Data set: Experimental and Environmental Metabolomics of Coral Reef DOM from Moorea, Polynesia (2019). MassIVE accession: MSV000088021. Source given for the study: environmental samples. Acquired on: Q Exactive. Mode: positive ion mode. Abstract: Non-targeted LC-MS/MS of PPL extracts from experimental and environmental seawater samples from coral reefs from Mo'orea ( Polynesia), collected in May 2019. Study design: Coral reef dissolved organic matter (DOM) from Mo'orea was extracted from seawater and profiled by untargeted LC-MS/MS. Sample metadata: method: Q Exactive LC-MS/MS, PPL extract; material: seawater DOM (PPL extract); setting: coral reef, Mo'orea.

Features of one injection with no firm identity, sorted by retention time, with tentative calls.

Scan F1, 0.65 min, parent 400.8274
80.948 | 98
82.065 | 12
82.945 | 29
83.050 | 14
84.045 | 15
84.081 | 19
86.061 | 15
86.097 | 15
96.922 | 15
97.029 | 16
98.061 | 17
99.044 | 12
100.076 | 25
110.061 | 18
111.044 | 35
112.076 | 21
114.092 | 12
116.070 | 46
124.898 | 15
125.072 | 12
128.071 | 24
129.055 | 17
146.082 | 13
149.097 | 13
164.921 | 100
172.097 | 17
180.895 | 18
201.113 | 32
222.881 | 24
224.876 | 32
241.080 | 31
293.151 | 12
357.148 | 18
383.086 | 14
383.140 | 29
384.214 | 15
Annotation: By mass alone: 172.097 C8H14NO3+, 146.082 C6H12NO3+, 129.055 C6H9O3+, 128.071 C6H10NO2+, 116.070 C5H10NO2+, 114.092 C6H12NO+, 112.076 C6H10NO+, 111.044 C6H7O2+, 100.076 C5H10NO+, 99.044 C5H7O2+, 98.061 C5H8NO+, 97.029 C5H5O2+, 86.097 C5H12N+, 86.061 C4H8NO+, 84.081 C5H10N+, 84.045 C4H6NO+, 83.050 C5H7O+, 82.065 C5H8N+. Possible markers: 84.081 (lysine or pipecolate immonium), 84.045 (glutamate or glutamine fragment). No formula scored well. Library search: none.

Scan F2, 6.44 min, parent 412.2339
81.070 | 12 (C6H9+)
89.060 | 21 (C4H9O2+)
99.044 | 90 (C5H7O2+)
107.086 | 12 (C8H11+)
119.086 | 13 (C9H11+)
121.101 | 12 (C9H13+)
133.086 | 14 (C6H13O3+)
157.102 | 12 (C12H13+)
187.112 | 13 (C13H15O+)
229.123 | 15
243.138 | 19
257.118 | 12
257.154 | 15
267.138 | 13 (C18H19O2+)
271.133 | 21
285.149 | 28 (C18H21O3+)
287.165 | 12 (C18H23O3+)
289.144 | 15
299.128 | 18 (C18H19O4+)
303.160 | 26 (C18H23O4+)
313.144 | 32 (C19H21O4+)
313.180 | 18 (C20H25O3+)
317.139 | 26 (C18H21O5+)
331.154 | 57 (C19H23O5+)
331.191 | 22 (C20H27O4+)
335.149 | 19 (C18H23O6+)
341.138 | 15
341.176 | 19 (C21H25O4+)
345.134 | 13
349.165 | 48 (C19H25O6+)
359.149 | 52
359.187 | 31 (C21H27O5+)
363.144 | 17
377.160 | 100
377.198 | 28
395.169 | 69
Annotation: Likely formula C21H30O7 ([M+NH4]+, ion C21H34NO7+).

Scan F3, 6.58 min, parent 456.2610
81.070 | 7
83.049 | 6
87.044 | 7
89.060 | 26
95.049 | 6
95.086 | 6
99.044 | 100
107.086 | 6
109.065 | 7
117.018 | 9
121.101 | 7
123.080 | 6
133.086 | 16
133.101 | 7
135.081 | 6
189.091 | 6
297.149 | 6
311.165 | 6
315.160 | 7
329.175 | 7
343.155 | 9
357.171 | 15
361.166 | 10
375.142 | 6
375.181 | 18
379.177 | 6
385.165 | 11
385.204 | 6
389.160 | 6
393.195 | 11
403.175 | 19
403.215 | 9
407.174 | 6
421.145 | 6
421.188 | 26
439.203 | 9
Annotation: By mass alone: 135.081 C9H11O+, 133.101 C10H13+, 133.086 C6H13O3+, 123.080 C8H11O+, 121.101 C9H13+, 117.018 C4H5O4+, 109.065 C7H9O+, 107.086 C8H11+, 99.044 C5H7O2+, 95.086 C7H11+, 95.049 C6H7O+, 89.060 C4H9O2+, 87.044 C4H7O2+, 83.049 C5H7O+, 81.070 C6H9+. Possible markers: 133.086 (polyethylene glycol unit), 89.060 (polyethylene glycol unit). No formula scored well. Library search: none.

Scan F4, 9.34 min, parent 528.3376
81.034 | 3
85.029 | 100 (C4H5O2+)
87.044 | 11 (C4H7O2+)
91.039 | 5 (C3H7O3+)
97.029 | 26 (C5H5O2+)
99.044 | 6 (C5H7O2+)
109.029 | 9 (C6H5O2+)
109.101 | 2
117.091 | 7 (C6H13O2+)
127.039 | 40 (C6H7O3+)
145.050 | 60 (C6H9O4+)
145.086 | 3
163.060 | 7 (C6H11O5+)
175.133 | 2
Annotation: Tentatively CCCCCCCCCCCCOC1OC(CO)C(OC2OC(CO)C(O)C(O)C2O)C(O)C1O or a related isomer (C24H46O11, [M+NH4]+).
Chance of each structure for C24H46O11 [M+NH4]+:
  CCCCCCCCCCCCOC1OC(COC2OC(CO)C(O)C(O)C2O)C(O)C(O)C1O: 0.06
  CCCCCCCCCCCCOC1OC(CO)C(OC2OC(CO)C(O)C(O)C2O)C(O)C1O: 0.04
  other: 0.90

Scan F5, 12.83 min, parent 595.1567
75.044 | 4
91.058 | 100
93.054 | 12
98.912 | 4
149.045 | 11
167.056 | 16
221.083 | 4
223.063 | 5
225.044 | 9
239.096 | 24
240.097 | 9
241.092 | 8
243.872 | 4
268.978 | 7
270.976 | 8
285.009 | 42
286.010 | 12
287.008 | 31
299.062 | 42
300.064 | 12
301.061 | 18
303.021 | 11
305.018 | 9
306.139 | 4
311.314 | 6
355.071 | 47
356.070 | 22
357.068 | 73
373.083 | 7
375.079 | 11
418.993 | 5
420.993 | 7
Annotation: By mass alone: 149.045 C5H9O5+, 93.054 C3H9O3+. No formula scored well. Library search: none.
